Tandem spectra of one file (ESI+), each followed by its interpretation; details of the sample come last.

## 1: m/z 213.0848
86.059 5 C4H8NO+
86.096 5
88.075 7 C4H10NO+
98.059 17 C5H8NO+
116.069 13 C5H10NO2+ loss of C4H3NO2
125.070 81 C6H9N2O+ loss of C3H4O3
126.054 7 C6H8NO2+ loss of C3H5NO2
153.064 27 C7H9N2O2+ loss of C2H4O2
167.116 6
171.075 5 C7H11N2O3+ loss of C2H2O
185.127 8
195.074 100 C9H11N2O3+ loss of H2O
195.110 6
213.085 13 C9H13N2O4+ (precursor)
Result: Tentatively O=C(O)CC1NC(=O)C2CCCN2C1=O or a related isomer (C9H12N2O4, [M+H]+). Confidence 0.54. Elutes at 28 s.
Ranked candidates for C9H12N2O4 [M+H]+: O=C(O)CC1NC(=O)C2CCCN2C1=O, p=0.54 | other, p=0.46

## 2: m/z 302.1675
81.069 7 C6H9+
84.080 4 C5H10N+
102.090 100 C5H12NO+
123.116 28 C9H15+
128.106 4
132.064 10 C5H10NO3+
143.116 4
222.060 3
Result: Best ion formula, uncertain: C13H24N3O5+. Confidence 0.62. Elutes at 42 s.

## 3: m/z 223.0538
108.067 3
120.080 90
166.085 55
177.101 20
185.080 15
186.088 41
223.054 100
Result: Likely formula C10H9ClN4 ([M+H]+, ion C10H10ClN4+). The selected precursor is its M+2 isotope peak. Confidence 0.88. Elutes at 53 s.

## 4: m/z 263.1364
86.096 24 C5H12N+
120.079 6 C8H10N+
129.101 1 C6H13N2O+
150.057 4
166.085 7 C9H12NO2+ loss of C5H7NO
169.132 4
197.126 18 C10H17N2O2+ loss of C4H2O
199.132 2
217.132 4 C13H17N2O+ loss of CH2O2
230.032 2
235.072 2
240.016 12
258.026 14
263.136 100 C14H19N2O3+ (precursor)
Result: Likely formula C14H18N2O3 ([M+H]+, ion C14H19N2O3+). Confidence 0.78. Elutes at 76 s.

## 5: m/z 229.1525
84.080 6 C5H10N+
86.059 6 C4H8NO+
86.096 11 C5H12N+
95.048 13 C6H7O+
105.032 23 C7H5O+
116.069 8 C5H10NO2+
125.070 7 C6H9N2O+
151.038 51
165.101 5 C9H13N2O+ loss of C2H8O2
172.005 13
181.095 89 C9H13N2O2+ loss of C2H8O
183.021 9
183.147 7 C10H19N2O+ loss of CH2O2
229.152 100 C11H21N2O3+ (precursor)
Result: Best ion formula, uncertain: C11H21N2O3+. Possibly formed in the source. Confidence 0.70. Elutes at 101 s.

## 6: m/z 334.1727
86.096 5 C5H12N+
110.070 8 C5H8N3+
120.080 7 C8H10N+
141.101 100 C7H13N2O+
156.075 5 C6H10N3O2+
166.085 19 C9H12NO2+
169.096 90 C8H13N2O2+
237.121 17 C12H17N2O3+ loss of C5H7NO
334.172 26 C17H24N3O4+ (precursor)
Result: Likely Pro-Ala-Phe, CC(NC(=O)C1CCCN1)C(=O)NC(Cc1ccccc1)C(=O)O or a close isomer (C17H23N3O4, [M+H]+). Class: Polypeptides. Confidence 0.74. Elutes at 104 s.
Ranked candidates for C17H23N3O4 [M+H]+: Pro-Ala-Phe, CC(NC(=O)C1CCCN1)C(=O)NC(Cc1ccccc1)C(=O)O, p=0.74 | other, p=0.26

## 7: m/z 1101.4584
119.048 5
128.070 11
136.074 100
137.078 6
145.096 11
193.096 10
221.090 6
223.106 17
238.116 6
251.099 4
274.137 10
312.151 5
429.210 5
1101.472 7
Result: Fragments with one fitting formula: 145.096 C6H13N2O2+, 136.074 C8H10NO+, 128.070 C6H10NO2+. Often a marker: 136.074 (tyrosine immonium); isomers are possible. Elutes at 127 s.

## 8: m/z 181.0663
93.069 13 C7H9+ loss of C3H4OS
99.043 8
107.085 13 C8H11+ loss of C2H2OS
111.967 10
119.084 9 C9H11+ loss of CH2OS
121.100 46 C9H13+ loss of COS
123.079 100 C8H11O+ loss of C2H2S
135.115 15
138.078 11
139.020 31 C7H7OS+ loss of C3H6
139.085 35
145.100 9
163.110 28
181.067 22 C10H13OS+ (precursor)
Result: Best ion formula, uncertain: C10H13OS+. Confidence 0.61. Elutes at 150 s.

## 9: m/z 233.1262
83.048 1 C5H7O+
113.070 25 C5H9N2O+
114.054 1 C5H8NO2+
120.080 3 C8H10N+
127.074 4 C7H11O2+
215.114 12
216.100 2 C13H14NO2+ loss of NH3
233.126 100 C13H17N2O2+ (precursor)
Result: Likely formula C13H16N2O2 ([M+H]+, ion C13H17N2O2+). Confidence 0.71. Elutes at 157 s.

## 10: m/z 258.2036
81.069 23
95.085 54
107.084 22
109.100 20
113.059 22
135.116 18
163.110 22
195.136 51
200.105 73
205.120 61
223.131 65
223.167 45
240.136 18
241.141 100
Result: Composition C14H28NO3+; not identified further. Elutes at 187 s.

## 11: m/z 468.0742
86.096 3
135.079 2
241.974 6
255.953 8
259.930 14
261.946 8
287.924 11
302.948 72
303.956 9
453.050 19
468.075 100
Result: Reads as inorganic or metal-containing ion. Confidence 0.65. Elutes at 192 s.

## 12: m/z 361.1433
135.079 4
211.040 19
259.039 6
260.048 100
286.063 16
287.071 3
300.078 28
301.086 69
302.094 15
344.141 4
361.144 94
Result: Formula candidates: C20H25O4S+ 0.66. Top candidate: [M+H]+ of C20H24O4S. Assuming C20H25O4S+: main product ions: 301.086 C17H17O3S+, 259.039 C14H11O3S+, 211.040 C10H11O3S+, 135.079 C9H11O+. Elutes at 243 s.

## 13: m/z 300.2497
81.069 25 C6H9+
95.085 42 C7H11+
109.100 54 C8H13+
121.064 39 C8H9O+
121.100 23 C9H13+
123.116 62 C9H15+
149.095 100 C10H13O+
149.131 24 C11H17+
189.162 53 C14H21+
229.193 40 C17H25+ loss of H9NO3
237.183 22 C15H25O2+ loss of C2H9NO
247.204 30 C17H27O+ loss of 2 H2O + NH3
255.193 26 C15H27O3+ loss of C2H7N
265.213 33 C17H29O2+ loss of H2O + NH3
Result: Likely formula C17H30O3 ([M+NH4]+, ion C17H34NO3+). Confidence 0.83. Elutes at 254 s.

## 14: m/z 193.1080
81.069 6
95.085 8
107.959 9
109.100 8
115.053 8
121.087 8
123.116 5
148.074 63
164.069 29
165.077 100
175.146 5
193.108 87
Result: Mass differences fit C2H4 to 165.077. Elutes at 257 s.

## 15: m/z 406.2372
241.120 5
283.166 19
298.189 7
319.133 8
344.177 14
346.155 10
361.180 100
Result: Mass differences fit C2H7N to 361.180. Formula candidates: C23H36NO3S+ 0.68. Top candidate: [M+H]+ of C23H35NO3S. Assuming C23H36NO3S+: main product ions: 361.180 C21H29O3S+, 319.133 C18H23O3S+, 283.166 C19H23O2+, 241.120 C16H17O2+. Elutes at 260 s.

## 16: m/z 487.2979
83.085 12 C6H11+
97.100 18 C7H13+
98.983 100 H4O4P+
111.116 8 C8H15+
125.131 3
155.009 21 C3H8O5P+
173.019 78 C3H10O6P+
247.055 29 C6H16O8P+
447.343 3
469.287 3
Result: Best ion formula, uncertain: C22H48O9P+. Confidence 0.51. Elutes at 275 s.
Ranked candidates for C22H47O9P [M+H]+: CCCCCCCCCCCCCCCCOOCC(O)COP(=O)(O)OCC(O)CO, p=0.34 | other, p=0.66

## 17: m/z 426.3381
85.101 19 C6H13+
89.059 100 C4H9O2+
107.069 3
117.090 4
133.085 54 C6H13O3+
171.173 4
177.111 18 C8H17O4+
215.199 11 C13H27O2+
259.224 4
283.172 19 C12H27O7+
385.126 19
409.312 24 C21H45O7+ loss of NH3
Result: [M+NH4]+ of C21H44O7; best candidate, uncertain: CCCCCCCCCOCCOCCOCCOCCOCCOCCO. Class: Organooxygen compounds. Confidence 0.66. Elutes at 288 s.
Ranked candidates for C21H44O7 [M+NH4]+: CCCCCCCCCOCCOCCOCCOCCOCCOCCO, p=0.66 | other, p=0.34

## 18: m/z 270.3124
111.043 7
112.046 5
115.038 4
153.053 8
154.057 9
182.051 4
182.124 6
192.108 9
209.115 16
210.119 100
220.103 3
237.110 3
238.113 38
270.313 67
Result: Best ion formula, uncertain: C18H40N+. Possibly formed in the source. Much of the strong signal is not assigned to this ion. Elutes at 292 s.

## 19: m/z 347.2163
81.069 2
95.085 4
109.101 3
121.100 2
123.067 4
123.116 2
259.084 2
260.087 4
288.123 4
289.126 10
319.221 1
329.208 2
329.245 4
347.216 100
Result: Composition C19H32NaO4+; not identified further. Another ion of the same compound would help confirm this. Elutes at 299 s.

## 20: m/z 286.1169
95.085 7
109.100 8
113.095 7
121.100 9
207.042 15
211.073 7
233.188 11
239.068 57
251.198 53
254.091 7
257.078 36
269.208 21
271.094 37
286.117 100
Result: Mass differences fit CH4O to 254.091. Fragments with one fitting formula: 121.100 C9H13+, 113.095 C7H13O+, 109.100 C8H13+, 95.085 C7H11+. Elutes at 300 s.

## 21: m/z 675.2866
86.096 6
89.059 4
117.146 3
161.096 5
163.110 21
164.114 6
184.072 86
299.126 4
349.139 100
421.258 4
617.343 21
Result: Fragments with one fitting formula: 163.110 C11H15O+, 86.096 C5H12N+. Elutes at 300 s.

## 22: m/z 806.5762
85.101 17 C6H13+
87.043 14 C4H7O2+
89.059 100 C4H9O2+
97.100 3
107.069 4 C4H11O3+
117.090 10 C6H13O2+
131.070 4 C6H11O3+
133.085 56 C6H13O3+
161.116 3
177.111 17 C8H17O4+
243.229 5 C15H31O2+
447.343 3
Result: Likely formula C39H80O15 ([M+NH4]+, ion C39H84NO15+). Class: Organooxygen compounds. Confidence 0.72. Elutes at 322 s.
Ranked candidates for C39H80O15 [M+NH4]+: CCCCCCCCCCCOCCOCCOCCOCCOCCOCCOCCOCCOCCOCCOCCOCCOCCOCCO, p=0.30 | other, p=0.70

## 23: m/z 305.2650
85.101 20 C6H13+
89.059 100
107.069 7 C4H11O3+
133.085 19
151.095 31 C6H15O4+
Result: Likely 2-[2-(2-undecoxyethoxy)ethoxy]ethanol, CCCCCCCCCCCOCCOCCOCCO or a close isomer (C17H36O4, [M+H]+). Class: Organooxygen compounds. Confidence 0.71. Elutes at 328 s.
Ranked candidates for C17H36O4 [M+H]+: 2-[2-(2-undecoxyethoxy)ethoxy]ethanol, CCCCCCCCCCCOCCOCCOCCO, p=0.71 | 2-[2-[2-(8-methyldecoxy)ethoxy]ethoxy]ethanol, CCC(C)CCCCCCCOCCOCCOCCO, p=0.03 | other, p=0.26

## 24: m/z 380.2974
85.100 29 C6H13+
87.043 28 C4H7O2+
89.059 100 C4H9O2+
103.038 46 C4H7O3+
129.017 84 C5H5O4+
130.020 37
131.022 45
133.085 46 C6H13O3+
147.100 27 C7H15O3+
163.095 45 C7H15O4+
185.079 46 C9H13O4+
186.083 33
187.084 47
195.121 65 C8H19O5+
Result: Likely formula C19H38O6 ([M+NH4]+, ion C19H42NO6+). Class: Carboxylic acids and derivatives. Confidence 0.90. Elutes at 330 s.
Ranked candidates for C19H38O6 [M+NH4]+: 2-[2-[2-(2-undecoxyethoxy)ethoxy]ethoxy]acetic acid, CCCCCCCCCCCOCCOCCOCCOCC(=O)O, p=0.11 | other, p=0.89

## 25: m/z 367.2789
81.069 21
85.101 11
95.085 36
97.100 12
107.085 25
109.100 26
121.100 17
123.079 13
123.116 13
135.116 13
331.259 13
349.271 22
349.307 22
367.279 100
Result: Mass differences fit 2 H2O to 331.259. Fragments with one fitting formula: 135.116 C10H15+, 123.116 C9H15+, 123.079 C8H11O+, 121.100 C9H13+, 109.100 C8H13+, 107.085 C8H11+, 97.100 C7H13+, 95.085 C7H11+, 85.101 C6H13+, 81.069 C6H9+. Formula candidates: C20H40NaO4+ 0.14. Elutes at 342 s.

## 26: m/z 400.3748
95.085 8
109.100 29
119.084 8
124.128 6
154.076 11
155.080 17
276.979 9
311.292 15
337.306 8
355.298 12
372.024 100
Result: Best ion formula, uncertain: C24H50NO3+. Elutes at 409 s.

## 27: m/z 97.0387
80.012 15 C4H2NO+ loss of NH3
82.052 1
97.039 100 C4H5N2O+ (precursor)
Result: Likely formula C4H4N2O ([M+H]+, ion C4H5N2O+). Confidence 0.83. Elutes at 422 s.
Ranked candidates for C4H4N2O [M+H]+: Pyrimidone, Oc1ncccn1, p=0.10 | 3(2H)-Pyridazinone, O=c1cccn[nH]1, p=0.03 | other, p=0.87

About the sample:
Sample origin: Homo sapiens
MS platform: Q Exactive
Preparation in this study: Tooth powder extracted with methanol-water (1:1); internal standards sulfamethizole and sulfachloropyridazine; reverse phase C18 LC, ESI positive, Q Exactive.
Clinical group: no disease reported
Material: tooth powder
Method: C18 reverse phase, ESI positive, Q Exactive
Extract: methanol-water (1:1)
Dataset: phase2 1000 teeth
MassIVE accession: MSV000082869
